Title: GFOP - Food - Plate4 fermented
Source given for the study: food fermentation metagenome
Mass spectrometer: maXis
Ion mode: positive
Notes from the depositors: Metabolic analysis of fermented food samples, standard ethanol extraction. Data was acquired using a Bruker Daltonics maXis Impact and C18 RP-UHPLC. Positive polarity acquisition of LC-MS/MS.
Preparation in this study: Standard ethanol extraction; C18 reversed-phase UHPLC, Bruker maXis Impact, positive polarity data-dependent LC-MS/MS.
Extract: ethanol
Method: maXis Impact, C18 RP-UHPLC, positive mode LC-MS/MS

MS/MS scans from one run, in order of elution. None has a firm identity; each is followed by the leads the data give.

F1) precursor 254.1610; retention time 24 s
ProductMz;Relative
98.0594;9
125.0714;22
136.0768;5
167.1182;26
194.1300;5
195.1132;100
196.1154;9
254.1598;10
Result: Tentatively Verpacamide A, NC(N)=NCCCC1NC(=O)C2CCCN2C1=O or a related isomer (C11H19N5O2, [M+H]+). Likely class: Carboxylic acids and derivatives.
Structure candidates for C11H19N5O2 [M+H]+, most likely first: Verpacamide A, NC(N)=NCCCC1NC(=O)C2CCCN2C1=O: 0.68 | none of these: 0.32
Peaks: m/z 254.1598 precursor | m/z 195.1132 C10H15N2O2+ (loss of CH5N3) | m/z 194.1300 C10H16N3O+ (loss of CH4N2O) | m/z 167.1182 C9H15N2O+ (loss of C2H5N3O) | m/z 136.0768 C8H10NO+ (loss of C3H10N4O) | m/z 125.0714 C6H9N2O+ (loss of C5H11N3O) | m/z 98.0594 C5H8NO+ (loss of C6H12N4O)

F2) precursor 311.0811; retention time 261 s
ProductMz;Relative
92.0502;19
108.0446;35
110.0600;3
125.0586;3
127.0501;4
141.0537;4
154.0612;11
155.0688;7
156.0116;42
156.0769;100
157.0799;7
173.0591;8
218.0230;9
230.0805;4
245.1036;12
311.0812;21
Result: [M+H]+ of C12H14N4O4S, probably Sulfadimethoxine, COc1cc(NS(=O)(=O)c2ccc(N)cc2)nc(OC)n1. Likely class: Benzene and substituted derivatives.
Structure candidates for C12H14N4O4S [M+H]+, most likely first: Sulfadimethoxine, COc1cc(NS(=O)(=O)c2ccc(N)cc2)nc(OC)n1: 0.79 | sulphamoprine, COc1cc(OC)nc(NS(=O)(=O)c2ccc(N)cc2)n1: 0.09 | Sulfadoxine, COc1ncnc(NS(=O)(=O)c2ccc(N)cc2)c1OC: 0.05 | none of these: 0.07
Peaks: m/z 311.0812 precursor | m/z 245.1036 C12H13N4O2+ (loss of H2O2S) | m/z 218.0230 C6H8N3O4S+ (*S(=O)(=O)Nc1cc(OC)nc(OC)n1) | m/z 156.0769 C6H10N3O2+ (*Nc1cc(OC)nc(OC)n1) | m/z 156.0116 C6H6NO2S+ (*S(=O)(=O)c1ccc(N)cc1) | m/z 154.0612 C6H8N3O2+ (*Nc1cc(OC)nc(OC)n1) | m/z 108.0446 C6H6NO+ | m/z 92.0502 C6H6N+ (*c1ccc(N)cc1)

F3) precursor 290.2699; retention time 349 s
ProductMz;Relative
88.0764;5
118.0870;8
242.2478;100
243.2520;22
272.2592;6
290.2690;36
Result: Likely formula C16H35NO3 ([M+H]+, ion C16H36NO3+). Likely class: Organonitrogen compounds.
Structure candidates for C16H35NO3 [M+H]+, most likely first: N,N-bis(2-hydroxyethyl)dodecan-1-amine oxide, CCCCCCCCCCCC[N+]([O-])(CCO)CCO: 0.46 | none of these: 0.54
Peaks: m/z 290.2690 precursor | m/z 272.2592 C16H34NO2+ (loss of H2O) | m/z 242.2478 C15H32NO+ (loss of CH4O2) | m/z 118.0870 C5H12NO2+ (loss of C11H24O) | m/z 88.0764 C4H10NO+

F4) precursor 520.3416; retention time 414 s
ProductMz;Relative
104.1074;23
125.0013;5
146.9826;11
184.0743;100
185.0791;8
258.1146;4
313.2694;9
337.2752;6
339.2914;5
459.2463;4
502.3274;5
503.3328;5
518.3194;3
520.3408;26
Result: Tentatively the lipid LPC 18:2 (C26H50NO7P, [M+H]+).
Peaks: m/z 520.3408 precursor | m/z 339.2914 C21H39O3+ (loss of C5H12NO4P) | m/z 337.2752 C21H37O3+ (loss of C5H14NO4P) | m/z 184.0743 C5H15NO4P+ | m/z 104.1074 C5H14NO+

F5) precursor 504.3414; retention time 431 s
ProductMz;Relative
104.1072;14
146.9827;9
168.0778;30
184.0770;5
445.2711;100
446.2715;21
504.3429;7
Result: Tentatively the lipid LPC O-16:0 (C24H52NO6P, [M+Na]+).
Peaks: m/z 504.3429 precursor | m/z 445.2711 C21H43NaO6P+ (loss of C3H9N) | m/z 168.0778 C9H12O3+• | m/z 146.9827 C2H5NaO4P+ | m/z 104.1072 C5H14NO+

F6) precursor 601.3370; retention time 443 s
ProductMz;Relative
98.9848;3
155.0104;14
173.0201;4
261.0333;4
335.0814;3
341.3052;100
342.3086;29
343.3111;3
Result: Likely the lipid LPI 18:0 (C27H53O12P, [M+H]+).
Peaks: m/z 341.3052 C21H41O3+ | m/z 155.0104 C3H8O5P+

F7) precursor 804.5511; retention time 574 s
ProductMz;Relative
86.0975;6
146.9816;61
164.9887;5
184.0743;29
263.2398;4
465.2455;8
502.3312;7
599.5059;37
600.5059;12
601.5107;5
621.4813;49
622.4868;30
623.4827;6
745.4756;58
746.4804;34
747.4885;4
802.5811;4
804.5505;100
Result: Tentatively the lipid PC 36:4 (C44H80NO8P, [M+Na]+).
Peaks: m/z 804.5505 precursor | m/z 599.5059 C39H67O4+ | m/z 502.3312 C26H49NO6P+ | m/z 146.9816 C2H5NaO4P+ | m/z 86.0975 C5H12N+

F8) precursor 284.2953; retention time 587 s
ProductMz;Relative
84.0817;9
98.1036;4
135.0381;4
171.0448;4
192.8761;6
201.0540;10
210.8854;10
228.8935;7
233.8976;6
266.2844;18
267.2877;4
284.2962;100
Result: Likely formula C18H37NO ([M+H]+, ion C18H38NO+).

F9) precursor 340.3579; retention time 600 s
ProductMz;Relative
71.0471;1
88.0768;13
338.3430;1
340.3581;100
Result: Likely formula C22H45NO ([M+H]+, ion C22H46NO+). This scan alone may not settle the call.
Structure candidates for C22H45NO [M+H]+, most likely first: 4-octadecylmorpholine, CCCCCCCCCCCCCCCCCCN1CCOCC1: 0.13 | N-octadecylbutanamide, CCCCCCCCCCCCCCCCCCNC(=O)CCC: 0.03 | none of these: 0.84
Peaks: m/z 340.3581 precursor | m/z 88.0768 C4H10NO+

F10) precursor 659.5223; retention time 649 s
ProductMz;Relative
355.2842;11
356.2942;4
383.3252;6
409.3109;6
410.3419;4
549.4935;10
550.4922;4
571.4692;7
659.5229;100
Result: Best ion formula, uncertain: C39H72NaO6+.
Peaks: m/z 659.5229 precursor | m/z 571.4692 C35H64NaO4+ (loss of C4H8O2)

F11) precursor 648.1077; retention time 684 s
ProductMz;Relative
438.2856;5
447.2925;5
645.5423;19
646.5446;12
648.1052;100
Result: Reads as inorganic or metal-containing ion.

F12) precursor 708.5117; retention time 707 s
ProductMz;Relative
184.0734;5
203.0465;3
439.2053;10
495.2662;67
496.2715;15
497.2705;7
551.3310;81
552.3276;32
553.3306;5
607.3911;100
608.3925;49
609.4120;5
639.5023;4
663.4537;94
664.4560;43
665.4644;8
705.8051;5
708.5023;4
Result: Losses from the precursor: C2H7N to 663.4537. Candidate ion formulas, none certain: C44H71NO4P+ (score 0.11, explains 70%).

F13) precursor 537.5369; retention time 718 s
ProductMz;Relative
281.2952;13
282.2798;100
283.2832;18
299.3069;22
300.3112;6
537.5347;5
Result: Tentatively N-[2-(hexadecanoylamino)ethyl]hexadecanamide, CCCCCCCCCCCCCCCC(=O)NCCNC(=O)CCCCCCCCCCCCCCC or a related isomer (C34H68N2O2, [M+H]+). Likely class: Fatty Acyls.
Structure candidates for C34H68N2O2 [M+H]+, most likely first: N-[2-(hexadecanoylamino)ethyl]hexadecanamide, CCCCCCCCCCCCCCCC(=O)NCCNC(=O)CCCCCCCCCCCCCCC: 0.68 | none of these: 0.32
Peaks: m/z 537.5347 precursor | m/z 299.3069 C18H39N2O+ | m/z 282.2798 C18H36NO+ | m/z 281.2952 C18H37N2+

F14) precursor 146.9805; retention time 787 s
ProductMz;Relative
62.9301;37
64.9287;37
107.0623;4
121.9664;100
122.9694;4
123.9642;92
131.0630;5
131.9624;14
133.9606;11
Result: Reads as inorganic or metal-containing ion.

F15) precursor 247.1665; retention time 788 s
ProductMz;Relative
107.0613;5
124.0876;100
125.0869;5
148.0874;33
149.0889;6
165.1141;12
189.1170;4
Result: Best ion formula, uncertain: C12H19N6+.
Peaks: m/z 165.1141 C8H13N4+ (loss of C4H6N2) | m/z 148.0874 C8H10N3+ (loss of C4H9N3) | m/z 124.0876 C6H10N3+ (loss of C6H9N3) | m/z 107.0613 C6H7N2+ (loss of C6H12N4)

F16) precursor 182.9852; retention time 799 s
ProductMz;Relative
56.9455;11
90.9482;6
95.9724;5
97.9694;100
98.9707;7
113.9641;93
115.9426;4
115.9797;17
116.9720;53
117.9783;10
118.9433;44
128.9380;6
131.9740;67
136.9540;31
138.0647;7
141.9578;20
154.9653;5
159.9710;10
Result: Reads as inorganic or metal-containing ion.
